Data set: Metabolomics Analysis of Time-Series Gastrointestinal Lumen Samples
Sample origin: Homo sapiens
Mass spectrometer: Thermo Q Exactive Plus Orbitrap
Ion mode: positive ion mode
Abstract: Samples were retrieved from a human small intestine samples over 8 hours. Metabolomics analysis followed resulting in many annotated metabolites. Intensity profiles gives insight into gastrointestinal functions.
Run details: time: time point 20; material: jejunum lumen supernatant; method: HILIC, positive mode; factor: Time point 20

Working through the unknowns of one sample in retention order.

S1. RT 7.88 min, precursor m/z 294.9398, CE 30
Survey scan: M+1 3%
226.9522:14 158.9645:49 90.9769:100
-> Reads as inorganic or metal-containing ion. (p = 0.80)

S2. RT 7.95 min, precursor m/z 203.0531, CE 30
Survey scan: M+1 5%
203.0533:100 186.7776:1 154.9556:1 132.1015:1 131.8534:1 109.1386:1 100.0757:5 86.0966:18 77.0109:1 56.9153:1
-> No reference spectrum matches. Formula: undetermined.

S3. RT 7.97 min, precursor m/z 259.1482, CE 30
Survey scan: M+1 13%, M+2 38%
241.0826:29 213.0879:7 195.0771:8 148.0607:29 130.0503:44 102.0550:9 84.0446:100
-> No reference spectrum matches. Formula: undetermined. Small ions: 102.0550 C4H8NO2+, 84.0446 C4H6NO+.

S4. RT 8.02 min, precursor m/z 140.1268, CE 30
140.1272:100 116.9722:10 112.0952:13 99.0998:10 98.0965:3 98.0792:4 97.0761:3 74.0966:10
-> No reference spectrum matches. Formula: undetermined. Neutral losses: C2H4 to 112.0952, C3H6 to 98.0792. Small ions: 74.0966 C4H12N+.

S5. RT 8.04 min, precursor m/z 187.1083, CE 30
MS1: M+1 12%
187.1083:28[C8H15N2O3+ precursor] 70.0654:100[C4H8N+]
-> Likely formula C8H14N2O3 ([M+H]+, ion C8H15N2O3+). This scan alone may not settle the call. (p = 0.88).
Possible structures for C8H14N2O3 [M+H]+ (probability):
- 0.11 Alanyl-proline, CC(N)C(=O)N1CCCC1C(=O)O
- 0.05 Methyl prolylglycinate, COC(=O)CNC(=O)C1CCCN1
- 0.84 other

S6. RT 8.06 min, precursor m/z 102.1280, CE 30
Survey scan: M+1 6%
102.1280:100[C6H16N+ precursor] 74.0966:17[C4H12N+] 72.0810:3[C4H10N+] 60.0812:5[C3H10N+] 58.0655:6[C3H8N+]
-> Tentatively Triethylamine, CCN(CC)CC (C6H15N, [M+H]+). Class: Organonitrogen compounds. (p = 0.59).
Possible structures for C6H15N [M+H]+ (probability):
- 0.59 Triethylamine, CCN(CC)CC
- 0.41 other

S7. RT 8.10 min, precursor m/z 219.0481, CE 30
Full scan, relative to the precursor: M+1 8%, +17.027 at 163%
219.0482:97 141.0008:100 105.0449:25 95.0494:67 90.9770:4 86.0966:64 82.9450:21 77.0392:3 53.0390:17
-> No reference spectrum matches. Formula: undetermined. Neutral losses: C6H6 to 141.0008. Small ions: 95.0494 C6H7O+, 53.0390 C4H5+.

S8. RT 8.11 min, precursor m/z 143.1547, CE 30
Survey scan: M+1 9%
100.1124:100[C6H14N+] 95.0492:19 72.0810:47[C4H10N+] 61.6958:10 56.7392:8
-> Composition C8H19N2+; not identified further. (p = 0.99)

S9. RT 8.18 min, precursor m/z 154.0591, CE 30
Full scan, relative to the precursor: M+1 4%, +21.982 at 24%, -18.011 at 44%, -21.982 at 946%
154.0592:6[C4H9N3NaO2+ precursor] 136.0486:100[C4H7N3NaO+]
-> Likely Creatine, CN(CC(=O)O)C(=N)N (C4H9N3O2, [M+Na]+). Class: Carboxylic acids and derivatives. (p = 0.78).
Possible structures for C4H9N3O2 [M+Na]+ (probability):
- 0.78 Creatine, CN(CC(=O)O)C(=N)N
- 0.05 2-carbamimidamidopropanoic acid, CC(NC(=N)N)C(=O)O
- 0.17 other

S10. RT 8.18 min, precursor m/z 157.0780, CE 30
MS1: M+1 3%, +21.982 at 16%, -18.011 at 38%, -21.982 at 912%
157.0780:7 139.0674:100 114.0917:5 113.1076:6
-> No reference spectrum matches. Formula: undetermined. Neutral losses: H2O to 139.0674.

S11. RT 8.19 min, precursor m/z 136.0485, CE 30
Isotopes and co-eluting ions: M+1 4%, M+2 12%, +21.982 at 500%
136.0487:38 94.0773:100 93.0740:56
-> Composition C4H7N3NaO+; not identified further. This ion alone may not settle the call. Some main peaks are unassigned, so the spectrum may be mixed.

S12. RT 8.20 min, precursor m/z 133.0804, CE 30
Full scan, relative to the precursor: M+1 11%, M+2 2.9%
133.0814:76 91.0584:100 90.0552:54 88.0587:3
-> Composition C4H10N3O2+; not identified further. What was isolated is the M+1 isotope of that ion.

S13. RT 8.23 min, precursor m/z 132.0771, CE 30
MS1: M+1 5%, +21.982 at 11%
132.0771:65[C4H10N3O2+ precursor] 90.0552:100[C3H8NO2+]
-> Likely Creatine, CN(CC(=O)O)C(=N)N (C4H9N3O2, [M+H]+). Class: Carboxylic acids and derivatives. (p = 0.85).
Possible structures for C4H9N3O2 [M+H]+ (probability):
- 0.85 Creatine, CN(CC(=O)O)C(=N)N
- 0.15 other

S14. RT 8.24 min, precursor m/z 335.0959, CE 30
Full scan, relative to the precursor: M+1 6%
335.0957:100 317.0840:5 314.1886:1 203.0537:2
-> Composition C11H20NaO10+; not identified further.

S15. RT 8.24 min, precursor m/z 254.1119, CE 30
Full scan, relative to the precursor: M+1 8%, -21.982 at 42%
254.1119:100[C9H17N3NaO4+ precursor] 155.0432:87[C4H8N2NaO3+] 138.0166:3
-> Tentatively H-Val-Asn-OH, CC(C)C(N)C(=O)NC(CC(N)=O)C(=O)O or a related isomer (C9H17N3O4, [M+Na]+). Class: Carboxylic acids and derivatives. (p = 0.62).
Possible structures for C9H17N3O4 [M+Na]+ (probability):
- 0.62 H-Val-Asn-OH, CC(C)C(N)C(=O)NC(CC(N)=O)C(=O)O
- 0.38 other

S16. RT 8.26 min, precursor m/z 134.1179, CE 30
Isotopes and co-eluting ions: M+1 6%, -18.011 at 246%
119.3792:3 85.5212:3 72.0809:100[C4H10N+]
-> Likely formula C6H15NO2 ([M+H]+, ion C6H16NO2+). This scan alone may not settle the call. (p = 0.73)

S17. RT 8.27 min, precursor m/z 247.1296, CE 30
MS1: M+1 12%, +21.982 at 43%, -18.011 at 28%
247.1293:6[C10H19N2O5+ precursor] 229.1189:76[C10H17N2O4+] 211.1079:7[C10H15N2O3+] 201.1237:13[C9H17N2O3+] 183.1133:100[C9H15N2O2+] 166.0869:4 132.1022:12[C6H14NO2+] 124.0875:9 118.0866:49[C5H12NO2+] 102.0553:12[C4H8NO2+] 88.0396:6[C3H6NO2+] 86.0967:13[C5H12N+] 84.0446:36[C4H6NO+] 72.0810:36[C4H10N+]
-> Tentatively H-glu-val-oh, CC(C)C(NC(=O)C(N)CCC(=O)O)C(=O)O or a related isomer (C10H18N2O5, [M+H]+). Class: Carboxylic acids and derivatives. (p = 0.64).
Possible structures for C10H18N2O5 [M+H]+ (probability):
- 0.64 H-glu-val-oh, CC(C)C(NC(=O)C(N)CCC(=O)O)C(=O)O
- 0.04 gamma-glutamylvaline, CC(C)C(NC(=O)CCC(N)C(=O)O)C(=O)O
- 0.32 other

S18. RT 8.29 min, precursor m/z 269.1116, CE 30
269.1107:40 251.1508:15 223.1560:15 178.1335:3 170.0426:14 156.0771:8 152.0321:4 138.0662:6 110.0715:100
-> Composition C10H18N2NaO5+; not identified further. This ion alone may not settle the call. The spectrum may be mixed.

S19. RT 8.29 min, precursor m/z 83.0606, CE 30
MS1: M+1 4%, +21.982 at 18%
83.0605:100[C4H7N2+ precursor] 56.0499:3[C3H6N+] 55.0549:1
-> Likely formula C4H6N2 ([M+H]+, ion C4H7N2+). (p = 0.93).
Possible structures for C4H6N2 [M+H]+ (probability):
- 0.19 Fomepizole, Cc1cn[nH]c1
- 0.05 4-methylimidazole, Cc1cnc[nH]1
- 0.04 N-methylpyrazole, Cn1cccn1
- 0.03 5-methyl-1H-pyrazole, Cc1ccn[nH]1
- 0.03 1-Methylimidazole, Cn1ccnc1
- 0.66 other

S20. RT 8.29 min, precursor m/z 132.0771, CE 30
132.0769:55[C4H10N3O2+ precursor] 97.1105:6 90.0551:100[C3H8NO2+] 62.3398:6 61.4846:7
-> Likely formula C4H9N3O2 ([M+H]+, ion C4H10N3O2+). Class: Carboxylic acids and derivatives. This scan alone may not settle the call. (p = 0.71).
Possible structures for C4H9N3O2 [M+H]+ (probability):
- 0.31 Creatine, CN(CC(=O)O)C(=N)N
- 0.09 2-carbamimidamidopropanoic acid, CC(NC(=N)N)C(=O)O
- 0.60 other

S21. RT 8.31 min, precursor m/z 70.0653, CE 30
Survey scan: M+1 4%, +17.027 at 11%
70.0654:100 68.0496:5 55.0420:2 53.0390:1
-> Composition C4H8N+; not identified further.

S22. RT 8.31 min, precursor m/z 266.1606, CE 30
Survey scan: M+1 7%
266.1606:100[C11H24NO6+ precursor] 104.1073:6[C5H14NO+] 87.0440:1[C4H7O2+] 73.0286:2[C3H5O2+]
-> Likely formula C11H24NO6 ([M]+, ion C11H24NO6+). Class: Organooxygen compounds. (p = 0.74).
Possible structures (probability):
- 0.46 C[N+](C)(C)CCOC1OC(CO)C(O)C(O)C1O as [M]+
- 0.05 C[N+](C)(C)CCOCC1OC(O)C(O)C(O)C1O as [M]+
- 0.03 5-aminopentyl beta-mannopyranoside, NCCCCCOC1OC(CO)C(O)C(O)C1O as [M+H]+
- 0.46 other

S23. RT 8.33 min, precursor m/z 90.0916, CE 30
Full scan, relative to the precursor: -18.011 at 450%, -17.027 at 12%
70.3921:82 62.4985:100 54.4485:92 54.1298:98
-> Composition C4H12NO+; not identified further. This scan alone may not settle the call. Some main peaks are unassigned, so the spectrum may be mixed.

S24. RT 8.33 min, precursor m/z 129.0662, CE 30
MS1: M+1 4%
129.0662:36[C5H9N2O2+ precursor] 112.0998:11 83.0606:100[C4H7N2+]
-> Likely formula C5H8N2O2 ([M+H]+, ion C5H9N2O2+). Class: Carboxylic acids and derivatives. (p = 0.84)

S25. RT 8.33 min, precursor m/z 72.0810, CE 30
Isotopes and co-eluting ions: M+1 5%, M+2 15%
72.0810:100[C4H10N+ precursor] 57.0577:7 56.0497:1 55.0546:22[C4H7+]
-> Composition C4H10N+; not identified further. (p = 1.00)

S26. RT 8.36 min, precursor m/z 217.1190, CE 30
217.1193:36[C9H17N2O4+ precursor] 161.0264:19 160.0226:13 143.9997:26 142.9963:20 116.0709:17[C5H10NO2+] 106.0483:4 96.0526:11 95.0493:9[C6H7O+] 74.0603:7[C3H8NO+] 70.0654:100[C4H8N+] 57.0702:3
-> Tentatively H-thr-pro-oh, CC(O)C(N)C(=O)N1CCCC1C(=O)O or a related isomer (C9H16N2O4, [M+H]+). Class: Carboxylic acids and derivatives. This scan alone may not settle the call. (p = 0.61) The spectrum may be mixed.
Possible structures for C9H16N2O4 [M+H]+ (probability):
- 0.61 H-thr-pro-oh, CC(O)C(N)C(=O)N1CCCC1C(=O)O
- 0.39 other

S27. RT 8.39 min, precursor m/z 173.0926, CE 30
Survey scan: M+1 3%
173.0926:28[C7H13N2O3+ precursor] 70.0653:100[C4H8N+]
-> Likely formula C7H12N2O3 ([M+H]+, ion C7H13N2O3+). Class: Carboxylic acids and derivatives. (p = 0.77).
Possible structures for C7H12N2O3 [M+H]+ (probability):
- 0.07 Glycyl-L-proline, NCC(=O)N1CCCC1C(=O)O
- 0.04 H-pro-gly-oh, O=C(O)CNC(=O)C1CCCN1
- 0.89 other

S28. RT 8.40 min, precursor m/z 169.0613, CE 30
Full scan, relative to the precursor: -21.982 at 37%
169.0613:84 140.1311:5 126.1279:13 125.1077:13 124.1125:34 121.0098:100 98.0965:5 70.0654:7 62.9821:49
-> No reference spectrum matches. Formula: undetermined. Small ions: 70.0654 C4H8N+.

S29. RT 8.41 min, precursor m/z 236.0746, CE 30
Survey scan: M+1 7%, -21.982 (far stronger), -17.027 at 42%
219.0479:100[C12H11O2S+] 141.0009:11[C6H5O2S+ from *S(=O)(=O)c1ccccc1] 107.2728:5 104.6263:5 95.0496:8[C6H7O+]
-> Diphenylsulfone, O=S(=O)(c1ccccc1)c1ccccc1; C12H10O2S, [M+NH4]+. No standard was run. Class: Benzene and substituted derivatives. (p = 0.95).
Possible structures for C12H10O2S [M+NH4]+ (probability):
- 0.95 Diphenylsulfone, O=S(=O)(c1ccccc1)c1ccccc1
- 0.05 other
